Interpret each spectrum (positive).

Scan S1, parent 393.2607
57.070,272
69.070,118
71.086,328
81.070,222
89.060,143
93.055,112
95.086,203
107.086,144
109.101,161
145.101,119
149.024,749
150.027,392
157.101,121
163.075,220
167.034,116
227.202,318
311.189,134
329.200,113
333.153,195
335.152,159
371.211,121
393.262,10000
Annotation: Likely formula C21H38O5 ([M+Na]+, ion C21H38NaO5+). Observed at 4.2 min.
Assigned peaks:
- m/z 393.262 C21H38NaO5+ (precursor)
- m/z 227.202 C14H27O2+
- m/z 163.075 C10H11O2+
- m/z 157.101 C12H13+
- m/z 145.101 C11H13+
- m/z 109.101 C8H13+
- m/z 107.086 C8H11+
- m/z 95.086 C7H11+
- m/z 93.055 C3H9O3+
- m/z 81.070 C6H9+
- m/z 71.086 C5H11+
- m/z 69.070 C5H9+
- m/z 57.070 C4H9+

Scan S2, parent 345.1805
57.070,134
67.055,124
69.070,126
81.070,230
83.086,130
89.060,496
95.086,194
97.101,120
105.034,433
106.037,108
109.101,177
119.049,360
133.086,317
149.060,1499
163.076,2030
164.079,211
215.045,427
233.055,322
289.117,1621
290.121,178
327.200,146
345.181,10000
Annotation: Precursor loses C4H8 to 289.117. Fragments with one fitting formula: 109.101 C8H13+, 97.101 C7H13+, 95.086 C7H11+, 89.060 C4H9O2+, 83.086 C6H11+, 81.070 C6H9+, 69.070 C5H9+, 67.055 C5H7+, 57.070 C4H9+. Commonly read as 89.060 (polyethylene glycol unit), though other structures fit. Candidate ion formulas, none certain: C19H25N2O4+ 0.42. Observed at 4.1 min.

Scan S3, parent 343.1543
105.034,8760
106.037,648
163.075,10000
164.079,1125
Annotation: [M+H]+ of C20H22O5; best candidate, uncertain: Di(propylene glycol) dibenzoate, CC(COCC(C)OC(=O)c1ccccc1)OC(=O)c1ccccc1. Class: Benzene and substituted derivatives. Observed at 4.2 min.
Ranked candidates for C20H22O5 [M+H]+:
- Di(propylene glycol) dibenzoate, CC(COCC(C)OC(=O)c1ccccc1)OC(=O)c1ccccc1 (61%)
- 2-(2-benzoyloxypropoxy)propyl benzoate, CC(COC(=O)c1ccccc1)OCC(C)OC(=O)c1ccccc1 (11%)
- 3-(3-benzoyloxypropoxy)propyl benzoate, O=C(OCCCOCCCOC(=O)c1ccccc1)c1ccccc1 (10%)
- 2-(1-benzoyloxypropan-2-yloxy)propyl benzoate, CC(COC(=O)c1ccccc1)OC(C)COC(=O)c1ccccc1 (9%)
- other (9%)
Assigned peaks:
- m/z 163.075 C10H11O2+
- m/z 105.034 C7H5O+

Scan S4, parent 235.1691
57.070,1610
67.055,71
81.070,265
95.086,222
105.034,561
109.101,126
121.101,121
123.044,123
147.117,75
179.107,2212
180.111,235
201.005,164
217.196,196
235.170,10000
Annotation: Likely 3,5-Ditert-butyl-4-hydroxybenzaldehyde, CC(C)(C)c1cc(C=O)cc(C(C)(C)C)c1O (C15H22O2, [M+H]+). Observed at 4.2 min.
Ranked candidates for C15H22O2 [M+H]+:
- 3,5-Ditert-butyl-4-hydroxybenzaldehyde, CC(C)(C)c1cc(C=O)cc(C(C)(C)C)c1O (84%)
- 3,5-Di-tert-butylsalicylaldehyde, CC(C)(C)c1cc(C=O)c(O)c(C(C)(C)C)c1 (6%)
- other (10%)
Assigned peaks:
- m/z 235.170 C15H23O2+ (precursor)
- m/z 179.107 C11H15O2+ (loss of C4H8)
- m/z 123.044 C7H7O2+
- m/z 121.101 C9H13+
- m/z 109.101 C8H13+
- m/z 105.034 C7H5O+ benzoyl
- m/z 95.086 C7H11+
- m/z 81.070 C6H9+
- m/z 57.070 C4H9+

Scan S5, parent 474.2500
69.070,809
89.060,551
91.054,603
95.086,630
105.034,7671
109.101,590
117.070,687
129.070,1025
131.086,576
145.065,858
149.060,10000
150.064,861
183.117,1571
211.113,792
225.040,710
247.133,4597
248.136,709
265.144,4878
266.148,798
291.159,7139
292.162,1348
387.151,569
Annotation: Ion formula probably C26H36NO7+. Observed at 4.2 min.
Assigned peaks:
- m/z 291.159 C17H23O4+
- m/z 265.144 C15H21O4+
- m/z 247.133 C15H19O3+
- m/z 225.040 C10H9O6+
- m/z 211.113 C15H15O+
- m/z 183.117 C14H15+
- m/z 149.060 C9H9O2+
- m/z 145.065 C10H9O+
- m/z 131.086 C10H11+
- m/z 129.070 C10H9+
- m/z 117.070 C9H9+
- m/z 109.101 C8H13+
- m/z 105.034 C7H5O+
- m/z 95.086 C7H11+
- m/z 91.054 C7H7+
- m/z 69.070 C5H9+

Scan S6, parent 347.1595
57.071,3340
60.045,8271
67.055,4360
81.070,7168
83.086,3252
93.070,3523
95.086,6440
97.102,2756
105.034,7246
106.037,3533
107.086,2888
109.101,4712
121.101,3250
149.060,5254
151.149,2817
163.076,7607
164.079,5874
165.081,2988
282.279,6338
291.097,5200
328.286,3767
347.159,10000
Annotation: Likely formula C14H29O6P ([M+Na]+, ion C14H29NaO6P+). This scan alone may not settle the call. Observed at 4.2 min.
Ranked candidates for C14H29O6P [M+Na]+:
- CCCCOC(=O)COP(=O)(OCCCC)OCCCC (in silico) (16%)
- other (84%)
Assigned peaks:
- m/z 347.159 C14H29NaO6P+ (precursor)
- m/z 291.097 C10H21NaO6P+ (loss of C4H8)
- m/z 163.076 C10H11O2+
- m/z 151.149 C11H19+
- m/z 149.060 C9H9O2+
- m/z 121.101 C9H13+
- m/z 109.101 C8H13+
- m/z 107.086 C8H11+
- m/z 105.034 C7H5O+
- m/z 97.102 C7H13+
- m/z 95.086 C7H11+
- m/z 93.070 C7H9+
- m/z 83.086 C6H11+
- m/z 81.070 C6H9+
- m/z 67.055 C5H7+
- m/z 57.071 C4H9+

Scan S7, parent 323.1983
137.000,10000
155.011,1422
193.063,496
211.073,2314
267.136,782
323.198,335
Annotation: Likely butyl 3-dibutoxyphosphorylpropanoate, CCCCOC(=O)CCP(=O)(OCCCC)OCCCC (C15H31O5P, [M+H]+). Class: Organic phosphonic acids and derivatives. Observed at 4.1 min.
Ranked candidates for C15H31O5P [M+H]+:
- butyl 3-dibutoxyphosphorylpropanoate, CCCCOC(=O)CCP(=O)(OCCCC)OCCCC (73%)
- other (27%)
Assigned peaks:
- m/z 323.198 C15H32O5P+ (precursor)
- m/z 267.136 C11H24O5P+ (loss of C4H8)
- m/z 211.073 C7H16O5P+
- m/z 193.063 C7H14O4P+
- m/z 155.011 C3H8O5P+
- m/z 137.000 C3H6O4P+

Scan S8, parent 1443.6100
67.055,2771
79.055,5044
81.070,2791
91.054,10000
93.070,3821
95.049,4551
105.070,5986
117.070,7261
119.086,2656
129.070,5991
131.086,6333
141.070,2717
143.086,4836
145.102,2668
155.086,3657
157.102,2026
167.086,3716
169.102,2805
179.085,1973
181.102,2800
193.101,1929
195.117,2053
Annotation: Fragments with one fitting formula: 169.102 C13H13+, 157.102 C12H13+, 155.086 C12H11+, 145.102 C11H13+, 143.086 C11H11+, 141.070 C11H9+, 131.086 C10H11+, 129.070 C10H9+, 119.086 C9H11+, 117.070 C9H9+, 105.070 C8H9+, 93.070 C7H9+, 91.054 C7H7+, 81.070 C6H9+, 79.055 C6H7+, 67.055 C5H7+. Commonly read as 91.054 (benzyl or tropylium), though other structures fit. Observed at 4.1 min.

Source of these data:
Organism: Homo sapiens
MS platform: Q Exactive
Run details: material: feces; method: C18 reverse phase, positive ESI, Q Exactive; extract: ethanol-water (9:1); time: day 3
Tags: SEED, untargeted metabolomics, fecal
